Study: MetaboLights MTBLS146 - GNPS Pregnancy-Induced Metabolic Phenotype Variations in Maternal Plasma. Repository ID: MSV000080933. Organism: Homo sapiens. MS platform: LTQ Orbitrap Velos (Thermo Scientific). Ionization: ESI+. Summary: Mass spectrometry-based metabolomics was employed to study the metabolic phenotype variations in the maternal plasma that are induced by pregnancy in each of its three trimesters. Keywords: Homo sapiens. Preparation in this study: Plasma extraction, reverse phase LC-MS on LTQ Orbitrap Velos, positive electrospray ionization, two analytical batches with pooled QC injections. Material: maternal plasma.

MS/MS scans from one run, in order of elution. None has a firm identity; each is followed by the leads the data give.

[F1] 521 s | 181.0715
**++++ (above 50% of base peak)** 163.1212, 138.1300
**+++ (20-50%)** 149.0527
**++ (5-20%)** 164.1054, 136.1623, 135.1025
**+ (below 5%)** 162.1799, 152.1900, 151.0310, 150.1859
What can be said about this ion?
Best ion formula, uncertain: C7H9N4O2+. This scan alone may not settle the call. Some main peaks are unassigned, so the spectrum may be mixed.

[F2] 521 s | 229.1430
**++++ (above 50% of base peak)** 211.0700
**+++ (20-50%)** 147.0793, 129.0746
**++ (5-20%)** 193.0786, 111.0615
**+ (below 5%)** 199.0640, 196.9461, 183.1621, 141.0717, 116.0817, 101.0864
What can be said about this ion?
Composition C12H21O4+; not identified further. This scan alone may not settle the call. Some main peaks are unassigned, so the spectrum may be mixed.

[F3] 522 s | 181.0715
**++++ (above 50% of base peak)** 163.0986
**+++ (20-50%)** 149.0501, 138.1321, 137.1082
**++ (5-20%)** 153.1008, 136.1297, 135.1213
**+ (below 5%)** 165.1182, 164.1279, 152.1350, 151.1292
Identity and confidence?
Composition C7H9N4O2+; not identified further. This scan alone may not settle the call. Some main peaks are unassigned, so the spectrum may be mixed.

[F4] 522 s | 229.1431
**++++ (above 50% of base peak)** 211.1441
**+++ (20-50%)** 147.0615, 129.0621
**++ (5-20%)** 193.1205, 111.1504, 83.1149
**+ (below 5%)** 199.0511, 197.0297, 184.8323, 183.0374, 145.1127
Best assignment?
Best ion formula, uncertain: C12H21O4+. This scan alone may not settle the call. Some main peaks are unassigned, so the spectrum may be mixed.

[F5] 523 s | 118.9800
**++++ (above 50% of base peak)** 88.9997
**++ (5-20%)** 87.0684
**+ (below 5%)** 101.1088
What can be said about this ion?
Likely inorganic or metal-containing ion. This scan alone may not settle the call. Confidence 0.78.

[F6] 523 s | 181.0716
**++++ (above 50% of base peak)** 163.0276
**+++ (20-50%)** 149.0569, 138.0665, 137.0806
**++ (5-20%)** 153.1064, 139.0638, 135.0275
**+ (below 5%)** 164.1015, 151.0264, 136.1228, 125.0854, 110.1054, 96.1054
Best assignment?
Best ion formula, uncertain: C7H9N4O2+.

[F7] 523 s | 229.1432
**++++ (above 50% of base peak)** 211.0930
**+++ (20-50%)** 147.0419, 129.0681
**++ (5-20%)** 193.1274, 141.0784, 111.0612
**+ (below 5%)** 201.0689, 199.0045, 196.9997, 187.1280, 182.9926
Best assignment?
Best ion formula, uncertain: C12H21O4+. This scan alone may not settle the call. Some main peaks are unassigned, so the spectrum may be mixed.

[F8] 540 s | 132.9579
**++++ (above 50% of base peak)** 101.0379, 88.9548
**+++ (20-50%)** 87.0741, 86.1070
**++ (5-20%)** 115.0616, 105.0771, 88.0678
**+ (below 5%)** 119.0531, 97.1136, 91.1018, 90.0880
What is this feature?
Likely inorganic or metal-containing ion. This scan alone may not settle the call. Confidence 0.63.

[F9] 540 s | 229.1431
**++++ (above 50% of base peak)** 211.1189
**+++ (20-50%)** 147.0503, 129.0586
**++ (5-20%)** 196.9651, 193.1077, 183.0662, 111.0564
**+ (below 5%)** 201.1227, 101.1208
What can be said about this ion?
Best ion formula, uncertain: C12H21O4+. This scan alone may not settle the call. Some main peaks are unassigned, so the spectrum may be mixed.

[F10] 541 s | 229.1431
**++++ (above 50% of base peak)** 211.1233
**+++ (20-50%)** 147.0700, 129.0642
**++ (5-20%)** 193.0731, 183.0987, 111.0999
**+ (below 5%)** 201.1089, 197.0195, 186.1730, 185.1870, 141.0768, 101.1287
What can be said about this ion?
Best ion formula, uncertain: C12H21O4+. This scan alone may not settle the call. Some main peaks are unassigned, so the spectrum may be mixed.

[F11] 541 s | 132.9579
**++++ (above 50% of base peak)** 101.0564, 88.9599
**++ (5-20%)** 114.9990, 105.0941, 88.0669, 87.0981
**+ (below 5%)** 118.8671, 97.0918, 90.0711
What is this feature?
Likely inorganic or metal-containing ion. This scan alone may not settle the call. Confidence 0.62.

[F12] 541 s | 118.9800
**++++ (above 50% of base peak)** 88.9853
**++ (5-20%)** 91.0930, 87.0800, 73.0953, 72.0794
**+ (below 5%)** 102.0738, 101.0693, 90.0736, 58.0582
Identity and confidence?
Likely inorganic or metal-containing ion. This scan alone may not settle the call. Confidence 0.78.

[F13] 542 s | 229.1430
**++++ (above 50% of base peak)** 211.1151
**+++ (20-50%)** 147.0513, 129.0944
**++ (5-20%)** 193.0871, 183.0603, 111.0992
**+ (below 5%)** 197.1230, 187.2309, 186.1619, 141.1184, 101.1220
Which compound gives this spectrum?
Best ion formula, uncertain: C12H21O4+. This scan alone may not settle the call. Some main peaks are unassigned, so the spectrum may be mixed.

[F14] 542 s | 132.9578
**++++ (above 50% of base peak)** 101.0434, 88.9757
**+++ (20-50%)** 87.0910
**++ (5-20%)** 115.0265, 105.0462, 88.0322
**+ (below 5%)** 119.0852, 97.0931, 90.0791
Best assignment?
Likely inorganic or metal-containing ion. This scan alone may not settle the call. Confidence 0.63.

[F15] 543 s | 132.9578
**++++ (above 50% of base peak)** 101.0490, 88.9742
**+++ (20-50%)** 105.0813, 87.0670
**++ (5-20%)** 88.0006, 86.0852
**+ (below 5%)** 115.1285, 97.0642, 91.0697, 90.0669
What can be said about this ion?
Likely inorganic or metal-containing ion. This scan alone may not settle the call. Confidence 0.73.

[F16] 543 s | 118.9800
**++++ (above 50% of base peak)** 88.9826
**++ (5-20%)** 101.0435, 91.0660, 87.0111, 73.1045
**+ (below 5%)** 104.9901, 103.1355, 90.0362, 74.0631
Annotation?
Likely inorganic or metal-containing ion. This scan alone may not settle the call. Confidence 0.78.
